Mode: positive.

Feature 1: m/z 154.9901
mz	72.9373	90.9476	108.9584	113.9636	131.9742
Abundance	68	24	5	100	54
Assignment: Likely inorganic or metal-containing ion. Estimated probability 0.80. Eluted at 0.0 min.

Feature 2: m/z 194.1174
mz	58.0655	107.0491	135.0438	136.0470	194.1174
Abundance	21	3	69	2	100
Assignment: [M]+ of C11H16NO2; a weak lead is (4-carboxyphenyl)methyl-trimethylazanium, C[N+](C)(C)Cc1ccc(C(=O)O)cc1 or something close to it. Estimated probability 0.52. Eluted at 0.1 min.
Peak assignments: 58.0655 = C3H8N+ | 135.0438 = C8H7O2+ | 194.1174 = C11H16NO2+ precursor
Possible structures for C11H16NO2 [M]+ (probability): (4-carboxyphenyl)methyl-trimethylazanium, C[N+](C)(C)Cc1ccc(C(=O)O)cc1 (35%) | (3-carboxyphenyl)methyl-trimethylazanium, C[N+](C)(C)Cc1cccc(C(=O)O)c1 (6%) | something else (59%)

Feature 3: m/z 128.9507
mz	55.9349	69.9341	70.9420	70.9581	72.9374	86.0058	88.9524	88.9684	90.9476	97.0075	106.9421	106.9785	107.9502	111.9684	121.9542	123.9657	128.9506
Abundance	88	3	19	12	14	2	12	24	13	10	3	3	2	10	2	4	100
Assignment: Likely inorganic or metal-containing ion. Estimated probability 0.80. Eluted at 0.1 min.

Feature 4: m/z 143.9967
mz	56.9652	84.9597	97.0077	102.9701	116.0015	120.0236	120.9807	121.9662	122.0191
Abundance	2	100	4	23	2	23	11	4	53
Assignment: Likely inorganic or metal-containing ion. This scan alone may not settle the call. Estimated probability 0.78. Eluted at 0.1 min.

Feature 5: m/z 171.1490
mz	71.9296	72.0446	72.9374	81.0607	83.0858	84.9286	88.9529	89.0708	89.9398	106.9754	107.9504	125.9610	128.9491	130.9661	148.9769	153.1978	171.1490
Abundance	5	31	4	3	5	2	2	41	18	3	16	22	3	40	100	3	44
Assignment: Tentative composition C9H19N2O+. Some main peaks are unassigned, so the spectrum may be mixed. Eluted at 0.1 min.

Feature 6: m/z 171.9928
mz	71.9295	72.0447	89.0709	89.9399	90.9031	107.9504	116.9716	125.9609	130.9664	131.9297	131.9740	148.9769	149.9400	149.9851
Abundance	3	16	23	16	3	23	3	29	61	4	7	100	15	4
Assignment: Likely inorganic or metal-containing ion. Estimated probability 0.80. Eluted at 0.1 min.

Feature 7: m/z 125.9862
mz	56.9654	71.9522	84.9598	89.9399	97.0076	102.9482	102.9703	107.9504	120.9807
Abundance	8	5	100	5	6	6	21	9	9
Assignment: Likely inorganic or metal-containing ion. Estimated probability 0.80. Eluted at 0.1 min.

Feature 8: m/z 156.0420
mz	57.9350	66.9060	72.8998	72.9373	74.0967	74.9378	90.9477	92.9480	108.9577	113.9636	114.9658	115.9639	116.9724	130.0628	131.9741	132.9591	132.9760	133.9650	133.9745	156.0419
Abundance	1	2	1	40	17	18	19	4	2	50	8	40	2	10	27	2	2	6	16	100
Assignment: Likely inorganic or metal-containing ion. This scan alone may not settle the call. Estimated probability 0.78. Eluted at 0.2 min.

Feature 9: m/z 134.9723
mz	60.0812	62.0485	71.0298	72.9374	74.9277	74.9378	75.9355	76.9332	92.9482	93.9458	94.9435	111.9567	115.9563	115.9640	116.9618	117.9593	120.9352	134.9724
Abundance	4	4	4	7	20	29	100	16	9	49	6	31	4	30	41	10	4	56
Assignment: Likely inorganic or metal-containing ion. Estimated probability 0.80. Eluted at 0.2 min.

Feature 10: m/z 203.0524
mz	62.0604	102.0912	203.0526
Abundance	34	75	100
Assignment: Tentative composition C6H12NaO6+. This scan alone may not settle the call. Eluted at 0.2 min.

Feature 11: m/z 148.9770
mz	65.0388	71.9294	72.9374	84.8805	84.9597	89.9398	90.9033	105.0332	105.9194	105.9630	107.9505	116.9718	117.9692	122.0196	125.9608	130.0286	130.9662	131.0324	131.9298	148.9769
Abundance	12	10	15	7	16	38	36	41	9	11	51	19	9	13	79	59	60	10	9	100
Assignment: Likely inorganic or metal-containing ion. Estimated probability 0.80. Eluted at 0.3 min.

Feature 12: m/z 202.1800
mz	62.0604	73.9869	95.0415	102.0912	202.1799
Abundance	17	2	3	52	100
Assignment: Likely 4-Hydroxy-1-(2-hydroxyethyl)-2,2,6,6-tetramethylpiperidine, CC1(C)CC(O)CC(C)(C)N1CCO (C11H23NO2, [M+H]+). Estimated probability 0.83. Eluted at 0.3 min.
Peak assignments: 62.0604 = C2H8NO+ | 102.0912 = C5H12NO+ | 202.1799 = C11H24NO2+ precursor
Possible structures for C11H23NO2 [M+H]+ (probability): 4-Hydroxy-1-(2-hydroxyethyl)-2,2,6,6-tetramethylpiperidine, CC1(C)CC(O)CC(C)(C)N1CCO (83%) | something else (17%)

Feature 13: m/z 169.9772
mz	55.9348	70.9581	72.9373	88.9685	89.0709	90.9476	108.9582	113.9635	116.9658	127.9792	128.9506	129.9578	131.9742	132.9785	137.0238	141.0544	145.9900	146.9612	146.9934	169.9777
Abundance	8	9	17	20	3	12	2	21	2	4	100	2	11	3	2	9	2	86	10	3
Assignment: Likely inorganic or metal-containing ion. Estimated probability 0.80. Eluted at 0.3 min.

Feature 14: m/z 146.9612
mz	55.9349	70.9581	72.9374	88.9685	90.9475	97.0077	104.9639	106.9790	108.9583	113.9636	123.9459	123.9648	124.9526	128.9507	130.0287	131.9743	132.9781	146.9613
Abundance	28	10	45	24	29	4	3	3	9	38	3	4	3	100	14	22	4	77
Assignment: Likely inorganic or metal-containing ion. Estimated probability 0.80. Eluted at 0.3 min.

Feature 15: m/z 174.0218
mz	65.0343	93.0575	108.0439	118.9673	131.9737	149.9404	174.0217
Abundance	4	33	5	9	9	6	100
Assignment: Tentatively Sulfanilic acid, Nc1ccc(S(=O)(=O)O)cc1 (C6H7NO3S, [M+H]+). Estimated probability 0.70. Eluted at 0.4 min.
Peak assignments: 93.0575 = C6H7N+• | 108.0439 = C6H6NO+ | 174.0217 = C6H8NO3S+ precursor
Possible structures for C6H7NO3S [M+H]+ (probability): Sulfanilic acid, Nc1ccc(S(=O)(=O)O)cc1 (70%) | Metanilic acid, Nc1cccc(S(=O)(=O)O)c1 (4%) | something else (26%)

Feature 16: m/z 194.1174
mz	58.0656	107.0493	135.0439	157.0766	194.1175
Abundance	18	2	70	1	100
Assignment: [M]+ of C11H16NO2; a weak lead is (4-carboxyphenyl)methyl-trimethylazanium, C[N+](C)(C)Cc1ccc(C(=O)O)cc1 or something close to it. Estimated probability 0.52. Eluted at 0.6 min.
Peak assignments: 58.0656 = C3H8N+ | 135.0439 = C8H7O2+ | 194.1175 = C11H16NO2+ precursor
Possible structures for C11H16NO2 [M]+ (probability): (4-carboxyphenyl)methyl-trimethylazanium, C[N+](C)(C)Cc1ccc(C(=O)O)cc1 (35%) | (3-carboxyphenyl)methyl-trimethylazanium, C[N+](C)(C)Cc1cccc(C(=O)O)c1 (6%) | something else (59%)

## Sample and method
Instrument: Q Exactive
Run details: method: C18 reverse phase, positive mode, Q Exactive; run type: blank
Study: ONR Primary - Stool
